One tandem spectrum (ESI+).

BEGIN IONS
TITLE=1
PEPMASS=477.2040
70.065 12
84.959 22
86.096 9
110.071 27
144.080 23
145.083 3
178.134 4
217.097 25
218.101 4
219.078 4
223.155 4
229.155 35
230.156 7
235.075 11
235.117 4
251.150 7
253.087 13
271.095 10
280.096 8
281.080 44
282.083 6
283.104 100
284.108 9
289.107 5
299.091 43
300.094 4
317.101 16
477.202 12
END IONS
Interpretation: By mass alone: 144.080 C10H10N+, 110.071 C5H8N3+, 86.096 C5H12N+, 70.065 C4H8N+. Possible markers: 110.071 (histidine immonium). Candidate ion formulas, none certain: C24H33N2O6S+, score 0.32. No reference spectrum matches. Elutes at 113 s.

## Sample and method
Acquired on: impact
Preparation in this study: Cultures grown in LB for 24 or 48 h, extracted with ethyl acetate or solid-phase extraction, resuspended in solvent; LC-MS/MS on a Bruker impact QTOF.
This injection: run type: medium control; extract: solid-phase extraction; time: 24 h; medium: LB
Dataset: Burkholderia trimethoprim LB
Tags: Burkholderia, Trimethoprim
